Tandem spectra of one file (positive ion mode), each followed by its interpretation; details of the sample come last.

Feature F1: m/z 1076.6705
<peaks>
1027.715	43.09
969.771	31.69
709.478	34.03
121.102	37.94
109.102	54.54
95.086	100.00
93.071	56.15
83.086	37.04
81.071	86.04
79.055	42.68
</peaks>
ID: Small ions: 121.102 C9H13+, 109.102 C8H13+, 95.086 C7H11+, 93.071 C7H9+, 83.086 C6H11+, 81.071 C6H9+, 79.055 C6H7+. Retention time: 14.8 min.

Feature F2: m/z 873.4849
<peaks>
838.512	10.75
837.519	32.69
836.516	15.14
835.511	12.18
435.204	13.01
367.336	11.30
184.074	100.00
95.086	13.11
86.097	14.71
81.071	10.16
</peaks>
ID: Small ions: 95.086 C7H11+, 86.097 C5H12N+, 81.071 C6H9+. Retention time: 14.8 min.

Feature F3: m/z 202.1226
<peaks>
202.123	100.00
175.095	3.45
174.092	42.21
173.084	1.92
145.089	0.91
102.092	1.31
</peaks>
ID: [M+H]+ of C13H15NO; best candidate, uncertain: 6-ethoxy-2,4-dimethylquinoline, CCOc1ccc2nc(C)cc(C)c2c1. Retention time: 14.7 min.
Ranked candidates for C13H15NO [M+H]+: 66% 6-ethoxy-2,4-dimethylquinoline, CCOc1ccc2nc(C)cc(C)c2c1; 34% other
Annotated peaks: 174.092 C11H12NO+; 202.123 C13H16NO+ precursor

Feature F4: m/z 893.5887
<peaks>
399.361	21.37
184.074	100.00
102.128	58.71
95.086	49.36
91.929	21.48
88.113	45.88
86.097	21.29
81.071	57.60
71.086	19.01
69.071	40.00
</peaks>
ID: Small ions: 102.128 C6H16N+, 95.086 C7H11+, 88.113 C5H14N+, 86.097 C5H12N+, 81.071 C6H9+, 71.086 C5H11+, 69.071 C5H9+. Retention time: 14.9 min.

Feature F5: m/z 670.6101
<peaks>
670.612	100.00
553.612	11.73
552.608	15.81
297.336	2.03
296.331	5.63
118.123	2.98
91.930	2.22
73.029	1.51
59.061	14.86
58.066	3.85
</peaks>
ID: The ion is C42H81NNaO3+. This ion alone may not settle the call. Retention time: 14.6 min.

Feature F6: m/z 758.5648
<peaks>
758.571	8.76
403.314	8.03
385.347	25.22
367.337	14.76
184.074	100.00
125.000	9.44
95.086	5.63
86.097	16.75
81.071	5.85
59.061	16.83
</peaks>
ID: A weak lead: PC 34:2, C42H80NO8P, [M+H]+. A better scan would help confirm this. Retention time: 14.6 min.
Annotated peaks: 81.071 C6H9+; 86.097 C5H12N+; 95.086 C7H11+; 125.000 C2H6O4P+; 184.074 C5H15NO4P+; 367.337 C27H43+; 385.347 C27H45O+; 758.571 C42H81NO8P+ precursor

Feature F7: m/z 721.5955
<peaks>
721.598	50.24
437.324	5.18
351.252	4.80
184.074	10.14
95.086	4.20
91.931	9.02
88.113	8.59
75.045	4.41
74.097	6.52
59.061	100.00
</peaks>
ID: Tentative formulas, best first: C39H81N2O9+ (score 0.13, explains 91%). Small ions: 88.113 C5H14N+, 74.097 C4H12N+, 59.061 C2H7N2+. Retention time: 14.6 min.

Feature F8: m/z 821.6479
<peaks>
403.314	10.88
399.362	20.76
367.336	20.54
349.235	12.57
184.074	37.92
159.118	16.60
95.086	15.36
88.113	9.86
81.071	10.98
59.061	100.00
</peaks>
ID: Small ions: 159.118 C12H15+, 95.086 C7H11+, 88.113 C5H14N+, 81.071 C6H9+, 59.061 C2H7N2+. Retention time: 14.9 min.

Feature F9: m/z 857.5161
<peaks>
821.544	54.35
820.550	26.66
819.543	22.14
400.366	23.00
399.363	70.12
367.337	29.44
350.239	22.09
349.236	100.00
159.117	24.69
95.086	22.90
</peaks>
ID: Precursor loses HCl to 821.544. Small ions: 95.086 C7H11+. Retention time: 14.9 min.

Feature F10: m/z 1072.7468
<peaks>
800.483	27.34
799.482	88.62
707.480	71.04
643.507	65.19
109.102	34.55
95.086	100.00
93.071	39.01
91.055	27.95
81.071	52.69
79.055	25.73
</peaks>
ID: Small ions: 109.102 C8H13+, 95.086 C7H11+, 93.071 C7H9+, 91.055 C7H7+, 81.071 C6H9+, 79.055 C6H7+. Retention time: 14.8 min.

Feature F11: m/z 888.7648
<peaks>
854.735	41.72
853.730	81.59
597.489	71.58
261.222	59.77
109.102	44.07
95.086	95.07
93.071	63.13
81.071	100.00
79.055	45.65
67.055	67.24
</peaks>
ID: Precursor loses H2O + NH3 to 853.730. Small ions: 109.102 C8H13+, 95.086 C7H11+, 93.071 C7H9+, 81.071 C6H9+, 79.055 C6H7+, 67.055 C5H7+. Retention time: 14.7 min.

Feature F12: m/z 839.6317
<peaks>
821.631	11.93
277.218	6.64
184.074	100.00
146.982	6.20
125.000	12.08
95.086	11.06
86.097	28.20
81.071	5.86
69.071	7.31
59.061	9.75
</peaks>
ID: Small ions: 95.086 C7H11+, 86.097 C5H12N+, 81.071 C6H9+, 69.071 C5H9+, 59.061 C2H7N2+. Retention time: 14.9 min.

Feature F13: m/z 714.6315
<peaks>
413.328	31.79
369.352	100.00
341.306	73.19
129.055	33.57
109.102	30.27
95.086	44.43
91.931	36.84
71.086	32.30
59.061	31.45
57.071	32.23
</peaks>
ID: Small ions: 109.102 C8H13+, 95.086 C7H11+, 71.086 C5H11+, 59.061 C2H7N2+, 57.071 C4H9+. Retention time: 14.7 min.

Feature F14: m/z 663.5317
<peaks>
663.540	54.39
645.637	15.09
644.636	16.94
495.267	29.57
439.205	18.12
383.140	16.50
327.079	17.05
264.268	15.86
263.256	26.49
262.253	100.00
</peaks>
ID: Best ion formula, uncertain: C39H76KO5+. This ion alone may not settle the call. Some main peaks are unassigned, so the spectrum may be mixed. Retention time: 14.9 min.

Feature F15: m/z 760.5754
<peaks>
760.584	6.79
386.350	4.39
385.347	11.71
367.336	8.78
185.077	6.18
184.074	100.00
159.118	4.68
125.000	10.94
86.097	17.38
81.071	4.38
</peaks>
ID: Best ion formula, uncertain: C42H81NO8P+. What was isolated is the M+2 isotope of that ion. Retention time: 14.6 min.

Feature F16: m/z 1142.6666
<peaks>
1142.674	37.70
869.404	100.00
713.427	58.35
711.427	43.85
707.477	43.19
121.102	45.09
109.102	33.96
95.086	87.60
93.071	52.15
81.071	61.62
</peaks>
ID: Small ions: 121.102 C9H13+, 109.102 C8H13+, 95.086 C7H11+, 93.071 C7H9+, 81.071 C6H9+. Retention time: 14.6 min.

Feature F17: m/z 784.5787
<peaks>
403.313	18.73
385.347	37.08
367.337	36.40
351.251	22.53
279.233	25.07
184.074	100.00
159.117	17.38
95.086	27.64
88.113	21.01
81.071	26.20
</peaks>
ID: Small ions: 95.086 C7H11+, 88.113 C5H14N+, 81.071 C6H9+. Retention time: 14.7 min.

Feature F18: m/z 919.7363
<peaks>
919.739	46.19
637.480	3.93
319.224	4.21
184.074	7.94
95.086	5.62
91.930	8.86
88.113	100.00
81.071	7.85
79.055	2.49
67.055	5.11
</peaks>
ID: Best ion formula, uncertain: C57H100NaO7+. Some main peaks are unassigned, so the spectrum may be mixed. Retention time: 14.7 min.

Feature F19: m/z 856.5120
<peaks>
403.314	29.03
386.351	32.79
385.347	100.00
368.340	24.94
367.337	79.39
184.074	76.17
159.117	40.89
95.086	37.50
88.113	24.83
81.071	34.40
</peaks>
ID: Small ions: 95.086 C7H11+, 88.113 C5H14N+, 81.071 C6H9+. Retention time: 14.6 min.

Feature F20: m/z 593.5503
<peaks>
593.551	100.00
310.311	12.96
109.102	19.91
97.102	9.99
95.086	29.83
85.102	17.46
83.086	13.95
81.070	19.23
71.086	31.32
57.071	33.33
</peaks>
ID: Best ion formula, uncertain: C38H73O4+. Retention time: 14.7 min.
Annotated peaks: 57.071 C4H9+; 71.086 C5H11+; 81.070 C6H9+; 83.086 C6H11+; 85.102 C6H13+; 95.086 C7H11+; 97.102 C7H13+; 109.102 C8H13+; 593.551 C38H73O4+ precursor

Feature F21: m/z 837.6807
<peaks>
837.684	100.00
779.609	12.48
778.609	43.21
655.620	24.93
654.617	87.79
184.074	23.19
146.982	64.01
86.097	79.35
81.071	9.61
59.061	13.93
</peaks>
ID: Likely formula C47H95N2O6P ([M+Na]+, ion C47H95N2NaO6P+). Retention time: 14.7 min.
Annotated peaks: 59.061 C2H7N2+; 81.071 C6H9+; 86.097 C5H12N+; 778.609 C44H86NNaO6P+; 837.684 C47H95N2NaO6P+ precursor

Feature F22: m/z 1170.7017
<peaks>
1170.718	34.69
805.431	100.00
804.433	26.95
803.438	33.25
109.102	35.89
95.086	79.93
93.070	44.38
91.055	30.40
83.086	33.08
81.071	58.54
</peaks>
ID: Small ions: 109.102 C8H13+, 95.086 C7H11+, 93.070 C7H9+, 91.055 C7H7+, 83.086 C6H11+, 81.071 C6H9+. Retention time: 14.6 min.

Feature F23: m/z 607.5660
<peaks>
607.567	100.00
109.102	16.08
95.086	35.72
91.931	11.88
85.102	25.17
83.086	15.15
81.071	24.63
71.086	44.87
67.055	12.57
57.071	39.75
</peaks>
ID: Likely formula C39H76O5 ([M+H-H2O]+, ion C39H75O4+). Class: Glycerolipids. Retention time: 14.8 min.
Annotated peaks: 57.071 C4H9+; 67.055 C5H7+; 71.086 C5H11+; 81.071 C6H9+; 83.086 C6H11+; 85.102 C6H13+; 95.086 C7H11+; 109.102 C8H13+; 607.567 C39H75O4+ precursor

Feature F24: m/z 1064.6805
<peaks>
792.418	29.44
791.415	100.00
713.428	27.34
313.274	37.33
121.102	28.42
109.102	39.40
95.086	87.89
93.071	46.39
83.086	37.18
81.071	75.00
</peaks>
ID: Small ions: 121.102 C9H13+, 109.102 C8H13+, 95.086 C7H11+, 93.071 C7H9+, 83.086 C6H11+, 81.071 C6H9+. Retention time: 14.6 min.

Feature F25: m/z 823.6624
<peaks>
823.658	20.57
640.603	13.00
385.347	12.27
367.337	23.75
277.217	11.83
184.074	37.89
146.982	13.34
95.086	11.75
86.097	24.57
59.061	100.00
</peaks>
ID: Best ion formula, uncertain: C46H93N2NaO6P+. Retention time: 14.7 min.
Annotated peaks: 59.061 C2H7N2+; 86.097 C5H12N+; 95.086 C7H11+

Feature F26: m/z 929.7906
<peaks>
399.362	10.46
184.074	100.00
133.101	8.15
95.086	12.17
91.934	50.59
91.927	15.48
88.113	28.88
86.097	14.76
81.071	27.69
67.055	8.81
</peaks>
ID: Small ions: 95.086 C7H11+, 88.113 C5H14N+, 86.097 C5H12N+, 81.071 C6H9+, 67.055 C5H7+. Retention time: 14.7 min.

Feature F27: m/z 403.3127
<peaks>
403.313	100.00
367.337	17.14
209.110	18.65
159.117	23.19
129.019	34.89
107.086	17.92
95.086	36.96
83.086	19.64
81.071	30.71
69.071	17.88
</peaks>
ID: Precursor loses HCl to 367.337. Small ions: 107.086 C8H11+, 95.086 C7H11+, 83.086 C6H11+, 81.071 C6H9+, 69.071 C5H9+. Retention time: 14.7 min.

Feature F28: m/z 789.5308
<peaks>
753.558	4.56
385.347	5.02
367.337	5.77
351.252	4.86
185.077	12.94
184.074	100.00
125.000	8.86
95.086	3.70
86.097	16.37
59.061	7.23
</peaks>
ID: Small ions: 86.097 C5H12N+, 59.061 C2H7N2+. Retention time: 14.6 min.

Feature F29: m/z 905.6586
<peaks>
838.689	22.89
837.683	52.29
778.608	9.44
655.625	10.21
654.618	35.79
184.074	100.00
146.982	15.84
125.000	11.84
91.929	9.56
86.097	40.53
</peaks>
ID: Small ions: 86.097 C5H12N+. Retention time: 14.7 min.

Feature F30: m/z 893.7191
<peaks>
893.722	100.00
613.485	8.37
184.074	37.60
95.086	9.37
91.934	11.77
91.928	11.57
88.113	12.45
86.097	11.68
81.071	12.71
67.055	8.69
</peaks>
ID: Small ions: 95.086 C7H11+, 88.113 C5H14N+, 86.097 C5H12N+, 81.071 C6H9+, 67.055 C5H7+. Retention time: 14.7 min.

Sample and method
Species: Homo sapiens
Mass spectrometer: Q-Exactive
Preparation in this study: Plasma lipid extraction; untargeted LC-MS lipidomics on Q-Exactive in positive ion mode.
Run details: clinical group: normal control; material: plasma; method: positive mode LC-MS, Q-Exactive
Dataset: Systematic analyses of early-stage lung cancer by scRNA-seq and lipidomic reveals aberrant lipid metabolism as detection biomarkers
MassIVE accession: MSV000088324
